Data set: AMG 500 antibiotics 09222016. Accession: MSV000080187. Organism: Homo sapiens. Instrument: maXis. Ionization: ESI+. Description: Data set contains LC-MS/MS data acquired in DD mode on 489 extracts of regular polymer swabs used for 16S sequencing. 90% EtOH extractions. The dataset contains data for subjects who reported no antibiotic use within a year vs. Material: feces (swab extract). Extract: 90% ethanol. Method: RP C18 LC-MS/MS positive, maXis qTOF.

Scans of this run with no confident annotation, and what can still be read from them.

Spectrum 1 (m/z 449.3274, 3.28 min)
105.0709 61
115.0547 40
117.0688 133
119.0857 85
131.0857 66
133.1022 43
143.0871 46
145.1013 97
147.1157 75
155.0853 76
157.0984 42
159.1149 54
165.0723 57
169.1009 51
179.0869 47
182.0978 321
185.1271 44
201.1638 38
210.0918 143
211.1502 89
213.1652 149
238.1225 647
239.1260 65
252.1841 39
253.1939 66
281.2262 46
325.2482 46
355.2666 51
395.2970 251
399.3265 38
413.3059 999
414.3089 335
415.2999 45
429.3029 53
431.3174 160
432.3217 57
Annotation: Likely CC(CCC(=O)OCCCO)C1CCC2C3C(O)CC4CC(O)CCC4(C)C3CC(O)C12C or a close isomer (C27H46O6, [M+H-H2O]+). Class: Steroids and steroid derivatives.
Ranked candidates for C27H46O6 [M+H-H2O]+: CC(CCC(=O)OCCCO)C1CCC2C3C(O)CC4CC(O)CCC4(C)C3CC(O)C12C, p=9%; COCCOC(=O)CCC(C)C1CCC2C3C(O)CC4CC(O)CCC4(C)C3CC(O)C12C, p=4%; other, p=87%
Peaks: m/z 431.3174 C27H43O4+; m/z 413.3059 C27H41O3+; m/z 395.2970 C27H39O2+; m/z 213.1652 C16H21+; m/z 179.0869 C14H11+; m/z 169.1009 C13H13+; m/z 155.0853 C12H11+; m/z 147.1157 C11H15+; m/z 145.1013 C11H13+; m/z 133.1022 C10H13+; m/z 131.0857 C10H11+; m/z 119.0857 C9H11+; m/z 117.0688 C9H9+; m/z 115.0547 C9H7+; m/z 105.0709 C8H9+

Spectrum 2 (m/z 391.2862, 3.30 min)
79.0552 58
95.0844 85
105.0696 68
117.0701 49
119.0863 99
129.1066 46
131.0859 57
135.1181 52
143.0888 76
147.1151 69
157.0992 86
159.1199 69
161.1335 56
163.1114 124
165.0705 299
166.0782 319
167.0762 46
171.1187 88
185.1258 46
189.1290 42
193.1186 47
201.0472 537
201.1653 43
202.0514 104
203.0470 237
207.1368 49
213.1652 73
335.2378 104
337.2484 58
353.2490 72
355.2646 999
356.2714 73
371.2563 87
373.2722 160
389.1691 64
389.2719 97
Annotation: Tentative composition C24H39O4+. This scan alone may not settle the call.
Peaks: m/z 373.2722 C24H37O3+; m/z 355.2646 C24H35O2+; m/z 213.1652 C16H21+; m/z 207.1368 C13H19O2+; m/z 201.1653 C15H21+; m/z 189.1290 C13H17O+; m/z 165.0705 C13H9+; m/z 163.1114 C11H15O+; m/z 161.1335 C12H17+; m/z 135.1181 C10H15+; m/z 131.0859 C10H11+; m/z 119.0863 C9H11+; m/z 117.0701 C9H9+; m/z 105.0696 C8H9+; m/z 95.0844 C7H11+; m/z 79.0552 C6H7+

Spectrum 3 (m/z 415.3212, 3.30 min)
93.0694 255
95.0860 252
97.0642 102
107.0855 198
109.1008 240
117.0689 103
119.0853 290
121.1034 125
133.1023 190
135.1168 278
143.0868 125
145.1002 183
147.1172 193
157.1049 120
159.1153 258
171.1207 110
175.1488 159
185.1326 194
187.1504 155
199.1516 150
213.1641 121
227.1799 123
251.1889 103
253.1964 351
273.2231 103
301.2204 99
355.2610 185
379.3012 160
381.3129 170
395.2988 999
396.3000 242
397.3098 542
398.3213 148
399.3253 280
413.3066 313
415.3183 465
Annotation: The ion is C27H43O3+. Class: Steroids and steroid derivatives.
Peaks: m/z 415.3183 C27H43O3+ precursor; m/z 397.3098 C27H41O2+; m/z 379.3012 C27H39O+; m/z 355.2610 C24H35O2+; m/z 273.2231 C19H29O+; m/z 253.1964 C19H25+; m/z 227.1799 C17H23+; m/z 213.1641 C16H21+; m/z 185.1326 C14H17+; m/z 175.1488 C13H19+; m/z 147.1172 C11H15+; m/z 145.1002 C11H13+; m/z 143.0868 C11H11+; m/z 135.1168 C10H15+; m/z 133.1023 C10H13+; m/z 119.0853 C9H11+; m/z 117.0689 C9H9+; m/z 109.1008 C8H13+; m/z 107.0855 C8H11+; m/z 97.0642 C6H9O+; m/z 95.0860 C7H11+; m/z 93.0694 C7H9+

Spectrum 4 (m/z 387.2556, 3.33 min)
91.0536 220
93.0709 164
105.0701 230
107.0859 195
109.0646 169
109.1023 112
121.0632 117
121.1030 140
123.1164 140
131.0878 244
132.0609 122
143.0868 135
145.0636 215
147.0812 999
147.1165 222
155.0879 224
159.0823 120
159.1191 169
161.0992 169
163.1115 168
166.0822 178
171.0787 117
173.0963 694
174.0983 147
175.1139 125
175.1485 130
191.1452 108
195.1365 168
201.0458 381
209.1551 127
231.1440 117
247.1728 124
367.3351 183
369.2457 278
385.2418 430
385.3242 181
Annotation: Tentative composition C24H35O4+. This scan alone may not settle the call.

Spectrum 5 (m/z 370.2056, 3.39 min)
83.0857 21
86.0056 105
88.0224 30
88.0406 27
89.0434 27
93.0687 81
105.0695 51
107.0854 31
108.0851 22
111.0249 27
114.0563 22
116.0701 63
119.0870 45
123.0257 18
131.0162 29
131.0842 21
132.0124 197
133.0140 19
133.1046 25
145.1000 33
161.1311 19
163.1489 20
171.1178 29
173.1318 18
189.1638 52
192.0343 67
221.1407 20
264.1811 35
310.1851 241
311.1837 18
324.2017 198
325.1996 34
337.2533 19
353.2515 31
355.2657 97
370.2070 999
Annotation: Tentative composition C19H32NO4S+.
Peaks: m/z 370.2070 C19H32NO4S+ precursor; m/z 324.2017 C18H30NO2S+; m/z 310.1851 C17H28NO2S+; m/z 189.1638 C14H21+; m/z 173.1318 C13H17+; m/z 171.1178 C13H15+; m/z 163.1489 C12H19+; m/z 145.1000 C11H13+; m/z 133.1046 C7H17S+; m/z 132.0124 C4H6NO2S+; m/z 131.0162 C5H7O2S+; m/z 123.0257 C7H7S+; m/z 116.0701 C5H10NO2+; m/z 114.0563 C5H8NO2+; m/z 107.0854 C8H11+; m/z 105.0695 C8H9+; m/z 93.0687 C7H9+; m/z 88.0406 C3H6NO2+; m/z 88.0224 C3H6NS+; m/z 86.0056 C3H4NS+; m/z 83.0857 C6H11+

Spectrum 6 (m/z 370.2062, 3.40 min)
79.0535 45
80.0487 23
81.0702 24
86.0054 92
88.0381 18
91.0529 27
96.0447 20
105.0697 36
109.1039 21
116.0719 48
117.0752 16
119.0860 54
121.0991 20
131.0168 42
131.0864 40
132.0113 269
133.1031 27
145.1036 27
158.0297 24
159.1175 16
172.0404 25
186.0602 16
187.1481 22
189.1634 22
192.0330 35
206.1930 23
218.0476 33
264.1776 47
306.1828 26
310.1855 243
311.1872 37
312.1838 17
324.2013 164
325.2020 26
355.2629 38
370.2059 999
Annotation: Tentative composition C19H32NO4S+.
Peaks: m/z 370.2059 C19H32NO4S+ precursor; m/z 324.2013 C18H30NO2S+; m/z 310.1855 C17H28NO2S+; m/z 264.1776 C16H26NS+; m/z 218.0476 C8H12NO4S+; m/z 192.0330 C6H10NO4S+; m/z 189.1634 C14H21+; m/z 187.1481 C14H19+; m/z 172.0404 C10H6NO2+; m/z 159.1175 C12H15+; m/z 145.1036 C8H17S+; m/z 132.0113 C4H6NO2S+; m/z 131.0864 C10H11+; m/z 131.0168 C5H7O2S+; m/z 119.0860 C9H11+; m/z 116.0719 C5H10NO2+; m/z 105.0697 C8H9+; m/z 96.0447 C5H6NO+; m/z 88.0381 C3H6NO2+; m/z 86.0054 C3H4NS+; m/z 81.0702 C6H9+; m/z 80.0487 C5H6N+; m/z 79.0535 C6H7+

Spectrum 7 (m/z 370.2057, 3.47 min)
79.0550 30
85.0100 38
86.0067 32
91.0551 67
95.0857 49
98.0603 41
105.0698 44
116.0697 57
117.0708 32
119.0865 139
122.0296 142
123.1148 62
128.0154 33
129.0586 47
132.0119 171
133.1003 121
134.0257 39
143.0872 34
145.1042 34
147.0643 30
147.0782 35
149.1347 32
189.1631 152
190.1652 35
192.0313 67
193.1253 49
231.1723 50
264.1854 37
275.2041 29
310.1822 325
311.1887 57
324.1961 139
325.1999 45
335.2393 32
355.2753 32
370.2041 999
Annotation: C19H32NO4S+; most likely C19H31NO4S as [M+H]+. No structure assigned.
Peaks: m/z 370.2041 C19H32NO4S+ precursor; m/z 310.1822 C17H28NO2S+; m/z 193.1253 C9H21O2S+; m/z 192.0313 C6H10NO4S+; m/z 189.1631 C14H21+; m/z 147.0643 C6H11O4+; m/z 145.1042 C8H17S+; m/z 133.1003 C10H13+; m/z 132.0119 C4H6NO2S+; m/z 128.0154 C5H6NOS+; m/z 119.0865 C9H11+; m/z 117.0708 C9H9+; m/z 116.0697 C5H10NO2+; m/z 105.0698 C8H9+; m/z 98.0603 C5H8NO+; m/z 95.0857 C7H11+; m/z 91.0551 C7H7+; m/z 86.0067 C3H4NS+; m/z 85.0100 C4H5S+; m/z 79.0550 C6H7+

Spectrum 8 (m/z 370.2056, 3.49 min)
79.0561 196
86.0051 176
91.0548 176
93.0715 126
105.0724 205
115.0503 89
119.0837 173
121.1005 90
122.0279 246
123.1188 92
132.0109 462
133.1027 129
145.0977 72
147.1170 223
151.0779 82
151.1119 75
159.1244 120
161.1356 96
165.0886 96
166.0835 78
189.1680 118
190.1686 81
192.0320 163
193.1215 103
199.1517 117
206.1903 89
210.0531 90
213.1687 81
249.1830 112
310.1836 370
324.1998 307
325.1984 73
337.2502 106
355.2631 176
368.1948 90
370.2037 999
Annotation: Tentative composition C19H32NO4S+.
Peaks: m/z 370.2037 C19H32NO4S+ precursor; m/z 324.1998 C18H30NO2S+; m/z 310.1836 C17H28NO2S+; m/z 213.1687 C13H25S+; m/z 206.1903 C14H24N+; m/z 199.1517 C12H23S+; m/z 193.1215 C12H17O2+; m/z 192.0320 C6H10NO4S+; m/z 189.1680 C11H25S+; m/z 161.1356 C9H21S+; m/z 151.1119 C10H15O+; m/z 151.0779 C6H15O2S+; m/z 147.1170 C11H15+; m/z 132.0109 C4H6NO2S+; m/z 122.0279 C3H8NO2S+; m/z 121.1005 C9H13+; m/z 105.0724 C5H13S+; m/z 91.0548 C7H7+; m/z 86.0051 C3H4NS+

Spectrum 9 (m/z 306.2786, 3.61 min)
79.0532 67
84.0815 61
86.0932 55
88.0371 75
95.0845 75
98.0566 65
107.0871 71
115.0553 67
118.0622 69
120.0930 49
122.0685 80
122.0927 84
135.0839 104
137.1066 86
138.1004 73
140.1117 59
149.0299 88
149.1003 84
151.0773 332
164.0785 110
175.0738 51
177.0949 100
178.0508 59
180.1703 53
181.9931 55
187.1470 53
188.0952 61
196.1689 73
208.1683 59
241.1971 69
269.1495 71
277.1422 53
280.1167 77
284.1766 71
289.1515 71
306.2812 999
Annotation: By mass alone: 84.0815 C5H10N+. Often a marker: 84.0815 (lysine or pipecolate immonium); isomers are possible.

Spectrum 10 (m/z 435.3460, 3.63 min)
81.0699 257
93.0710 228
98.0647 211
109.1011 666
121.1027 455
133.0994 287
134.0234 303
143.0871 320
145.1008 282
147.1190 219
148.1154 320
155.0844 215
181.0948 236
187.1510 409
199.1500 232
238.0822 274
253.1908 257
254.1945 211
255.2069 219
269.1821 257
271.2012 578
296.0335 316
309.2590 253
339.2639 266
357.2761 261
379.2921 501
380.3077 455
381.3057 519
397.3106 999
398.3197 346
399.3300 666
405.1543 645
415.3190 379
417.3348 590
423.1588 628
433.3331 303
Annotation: The ion is C27H47O4+. Much of the strong signal is not assigned to this ion.

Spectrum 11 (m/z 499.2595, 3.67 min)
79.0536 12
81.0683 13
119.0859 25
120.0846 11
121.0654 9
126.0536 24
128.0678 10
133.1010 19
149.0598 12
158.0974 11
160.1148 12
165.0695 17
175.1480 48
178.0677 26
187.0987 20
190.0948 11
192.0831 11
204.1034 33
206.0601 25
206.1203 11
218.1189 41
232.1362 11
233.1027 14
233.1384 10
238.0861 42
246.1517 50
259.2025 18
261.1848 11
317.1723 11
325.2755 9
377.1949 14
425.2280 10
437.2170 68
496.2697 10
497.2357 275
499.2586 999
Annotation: By mass alone: 133.1010 C10H13+, 119.0859 C9H11+.

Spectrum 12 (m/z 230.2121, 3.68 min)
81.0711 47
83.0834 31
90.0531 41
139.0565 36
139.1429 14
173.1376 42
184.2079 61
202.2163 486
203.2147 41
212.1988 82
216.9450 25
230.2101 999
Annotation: C13H28NO2+; most likely C13H27NO2 as [M+H]+. No structure assigned. This scan alone may not settle the call.
Peaks: m/z 230.2101 C13H28NO2+ precursor; m/z 202.2163 C12H28NO+; m/z 81.0711 C6H9+

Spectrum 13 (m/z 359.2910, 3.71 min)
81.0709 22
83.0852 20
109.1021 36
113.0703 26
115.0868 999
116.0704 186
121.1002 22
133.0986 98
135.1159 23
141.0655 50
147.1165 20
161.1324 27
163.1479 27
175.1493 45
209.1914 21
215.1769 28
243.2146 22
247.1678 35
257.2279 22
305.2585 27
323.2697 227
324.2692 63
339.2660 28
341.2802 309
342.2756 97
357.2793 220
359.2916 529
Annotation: [M+H]+ of C19H38N2O4; a weak lead is 3-hydroxytetradecanoyl ornithine, CCCCCCCCCCCC(O)CC(=O)NC(CCCN)C(=O)O or something close to it. Class: Carboxylic acids and derivatives.
Ranked candidates for C19H38N2O4 [M+H]+: 3-hydroxytetradecanoyl ornithine, CCCCCCCCCCCC(O)CC(=O)NC(CCCN)C(=O)O, p=68%; other, p=32%
Peaks: m/z 359.2916 C19H39N2O4+ precursor; m/z 341.2802 C19H37N2O3+; m/z 323.2697 C19H35N2O2+; m/z 175.1493 C13H19+; m/z 141.0655 C6H9N2O2+; m/z 116.0704 C5H10NO2+; m/z 115.0868 C5H11N2O+

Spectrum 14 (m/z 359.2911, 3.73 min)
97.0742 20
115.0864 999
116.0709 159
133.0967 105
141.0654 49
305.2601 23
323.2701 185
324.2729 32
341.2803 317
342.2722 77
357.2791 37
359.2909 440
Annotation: Likely 3-hydroxytetradecanoyl ornithine, CCCCCCCCCCCC(O)CC(=O)NC(CCCN)C(=O)O or a close isomer (C19H38N2O4, [M+H]+). Class: Carboxylic acids and derivatives.
Ranked candidates for C19H38N2O4 [M+H]+: 3-hydroxytetradecanoyl ornithine, CCCCCCCCCCCC(O)CC(=O)NC(CCCN)C(=O)O, p=71%; other, p=29%
Peaks: m/z 359.2909 C19H39N2O4+ precursor; m/z 341.2803 C19H37N2O3+; m/z 323.2701 C19H35N2O2+; m/z 141.0654 C6H9N2O2+; m/z 133.0967 C5H13N2O2+; m/z 116.0709 C5H10NO2+; m/z 115.0864 C5H11N2O+

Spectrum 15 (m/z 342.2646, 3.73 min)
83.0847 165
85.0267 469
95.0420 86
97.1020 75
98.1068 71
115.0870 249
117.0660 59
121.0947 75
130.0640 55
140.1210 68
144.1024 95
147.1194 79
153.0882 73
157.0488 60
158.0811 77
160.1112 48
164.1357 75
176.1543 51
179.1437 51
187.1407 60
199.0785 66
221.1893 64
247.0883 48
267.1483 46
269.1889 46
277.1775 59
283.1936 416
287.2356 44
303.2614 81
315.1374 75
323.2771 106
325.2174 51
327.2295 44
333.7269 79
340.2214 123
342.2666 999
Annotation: Tentative composition C19H36NO4+. Much of the strong signal is not assigned to this ion.
